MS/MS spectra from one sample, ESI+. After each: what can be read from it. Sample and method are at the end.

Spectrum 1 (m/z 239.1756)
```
69.0702,91 = C5H9+ loss of C8H14N2O2;
82.0654,113 = C5H8N+ loss of C8H15NO2;
84.0811,999 = C5H10N+ loss of C8H13NO2;
89.0598,105;
94.0291,107 = C5H4NO+ loss of C8H19NO;
110.0970,603 = C7H12N+ loss of C6H11NO2;
130.0867,89 = C6H12NO2+ loss of C7H11N;
176.1443,107;
194.1554,280;
239.1774,209 = C13H23N2O2+ precursor
```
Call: Likely formula C13H22N2O2 ([M+H]+, ion C13H23N2O2+). Likely class: Carboxylic acids and derivatives. It comes off at 4.8 min.

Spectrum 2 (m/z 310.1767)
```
96.0553,64 = C4H6N3+;
134.0710,306 = C7H8N3+ loss of C8H16O4;
162.0659,105 = C8H8N3O+ loss of C7H16O3;
180.0768,387 = C8H10N3O2+ loss of C7H14O2;
208.0717,397 = C9H10N3O3+ loss of C6H14O;
226.0824,999 = C9H12N3O4+ loss of C6H12;
310.1768,442 = C15H24N3O4+ precursor
```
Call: Likely formula C15H23N3O4 ([M+H]+, ion C15H24N3O4+). Likely class: Carboxylic acids and derivatives. It comes off at 4.8 min.

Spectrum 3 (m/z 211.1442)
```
55.0541,90 = C4H7+ loss of C7H12N2O2;
70.0650,999 = C4H8N+ loss of C7H11NO2;
86.0963,507 = C5H12N+ loss of C6H7NO2;
96.0807,90 = C6H10N+ loss of C5H9NO2;
98.0599,260 = C5H8NO+ loss of C6H11NO;
115.0542,288 = C9H7+ loss of C2H12N2O2;
142.0653,168;
155.1179,237 = C8H15N2O+ loss of C3H4O;
170.0603,355;
211.1450,101 = C11H19N2O2+ precursor
```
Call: Likely Cyclo(proline-leucine), CC(C)CC1NC(=O)C2CCCN2C1=O or a close isomer (C11H18N2O2, [M+H]+). It comes off at 4.5 min.
Possible structures for C11H18N2O2 [M+H]+ (probability): Cyclo(proline-leucine), CC(C)CC1NC(=O)C2CCCN2C1=O (44%); other (56%)

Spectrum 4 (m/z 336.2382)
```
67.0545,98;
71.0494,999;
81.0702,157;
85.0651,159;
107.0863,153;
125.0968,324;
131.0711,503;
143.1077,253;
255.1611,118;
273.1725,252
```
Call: Fragments with one fitting formula: 85.0651 C5H9O+, 81.0702 C6H9+, 71.0494 C4H7O+, 67.0545 C5H7+. It comes off at 4.6 min.

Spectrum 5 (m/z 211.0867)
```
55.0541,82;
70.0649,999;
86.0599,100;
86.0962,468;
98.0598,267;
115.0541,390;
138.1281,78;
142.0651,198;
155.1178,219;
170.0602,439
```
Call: Best ion formula, uncertain: C13H11N2O+. It comes off at 4.5 min.

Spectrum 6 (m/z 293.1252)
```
100.0389,141 = C4H6NO2+ loss of C9H11N3O2;
106.0398,999 = C5H4N3+ loss of C8H13NO4;
108.0555,127 = C5H6N3+ loss of C8H11NO4;
152.0455,199 = C6H6N3O2+ loss of C7H11NO2;
160.0607,155 = C6H10NO4+ loss of C7H7N3;
179.0565,405 = C7H7N4O2+ loss of C6H10O2;
180.0405,305 = C7H6N3O3+ loss of C6H11NO;
191.0565,277 = C8H7N4O2+ loss of C5H10O2;
247.1192,259 = C12H15N4O2+ loss of CH2O2;
293.1254,106 = C13H17N4O4+ precursor
```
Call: Best ion formula, uncertain: C13H17N4O4+. It comes off at 4.8 min.

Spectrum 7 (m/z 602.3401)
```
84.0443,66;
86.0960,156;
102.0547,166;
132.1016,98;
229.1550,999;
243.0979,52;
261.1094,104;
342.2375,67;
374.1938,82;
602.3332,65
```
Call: Fragments with one fitting formula: 132.1016 C6H14NO2+, 102.0547 C4H8NO2+, 86.0960 C5H12N+, 84.0443 C4H6NO+. Possible markers: 86.0960 (leucine or isoleucine immonium). It comes off at 4.6 min.

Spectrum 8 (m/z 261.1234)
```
68.0498,173 = C4H6N+ loss of C10H11NO3;
70.0654,390 = C4H8N+ loss of C10H9NO3;
86.0605,305 = C4H8NO+ loss of C10H9NO2;
98.0606,99 = C5H8NO+ loss of C9H9NO2;
107.0498,198 = C7H7O+ loss of C7H10N2O2;
114.0557,155 = C5H8NO2+ loss of C9H9NO;
120.0816,999 = C8H10N+ loss of C6H7NO3;
136.0765,260 = C8H10NO+ loss of C6H7NO2;
155.0823,85 = C7H11N2O2+ loss of C7H6O;
261.1249,65 = C14H17N2O3+ precursor
```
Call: Likely formula C14H16N2O3 ([M+H]+, ion C14H17N2O3+). Likely class: Carboxylic acids and derivatives. A better scan would help confirm this. It comes off at 4.8 min.
Possible structures for C14H16N2O3 [M+H]+ (probability): cyclo(Phe-4-Hyp), O=C1C(Cc2ccccc2)N=C(O)C2CC(O)CN12 (11%); cyclo(tyrosyl-prolyl), O=C1NC(Cc2ccc(O)cc2)C(=O)N2CCCC12 (6%); cyclo(-L-Phe-D-6-Hyp), O=C1C(Cc2ccccc2)N=C(O)C2(O)CCCN12 (6%); other (77%)

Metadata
Source: Amycolatopsis japonicum
Acquired on: Orbitrap ID-X
Preparation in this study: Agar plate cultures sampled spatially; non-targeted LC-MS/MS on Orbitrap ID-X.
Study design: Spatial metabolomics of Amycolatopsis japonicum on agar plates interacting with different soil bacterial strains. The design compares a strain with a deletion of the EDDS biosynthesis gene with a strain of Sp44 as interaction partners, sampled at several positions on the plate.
Setting: agar plate
Project: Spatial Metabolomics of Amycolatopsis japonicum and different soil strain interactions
